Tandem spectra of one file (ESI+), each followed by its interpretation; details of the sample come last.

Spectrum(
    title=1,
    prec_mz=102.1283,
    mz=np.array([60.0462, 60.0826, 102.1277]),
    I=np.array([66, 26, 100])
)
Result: Ion formula probably C6H16N+. RT = 1.3 min

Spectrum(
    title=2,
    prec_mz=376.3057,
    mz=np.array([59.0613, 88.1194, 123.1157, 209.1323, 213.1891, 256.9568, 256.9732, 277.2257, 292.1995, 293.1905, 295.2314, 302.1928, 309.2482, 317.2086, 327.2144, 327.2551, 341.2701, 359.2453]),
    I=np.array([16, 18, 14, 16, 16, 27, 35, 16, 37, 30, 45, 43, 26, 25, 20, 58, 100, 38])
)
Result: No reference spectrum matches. No formula scored well. Neutral losses: H2O + NH3 to 341.2701. Small ions: 59.0613 C2H7N2+. RT = 1.3 min

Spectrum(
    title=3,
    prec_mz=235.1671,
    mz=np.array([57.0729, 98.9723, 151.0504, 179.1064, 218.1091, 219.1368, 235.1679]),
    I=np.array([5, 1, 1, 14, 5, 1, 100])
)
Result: Tentatively 3,5-Ditert-butyl-4-hydroxybenzaldehyde, CC(C)(C)c1cc(C=O)cc(C(C)(C)C)c1O or a related isomer (C15H22O2, [M+H]+). RT = 1.3 min.
Assigned peaks: 179.1064 C11H15O2+ (C4H8 lost); 219.1368 C14H19O2+ (CH4 lost); 235.1679 C15H23O2+ (precursor)
Chance of each structure for C15H22O2 [M+H]+: 3,5-Ditert-butyl-4-hydroxybenzaldehyde, CC(C)(C)c1cc(C=O)cc(C(C)(C)C)c1O (0.43); 3,5-Di-tert-butylsalicylaldehyde, CC(C)(C)c1cc(C=O)c(O)c(C(C)(C)C)c1 (0.06); other (0.51)

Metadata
Organism: Mus musculus
Method: QTOF positive mode
Treatment: BSA (control)
Genotype: wild type
Material: macrophages
Title: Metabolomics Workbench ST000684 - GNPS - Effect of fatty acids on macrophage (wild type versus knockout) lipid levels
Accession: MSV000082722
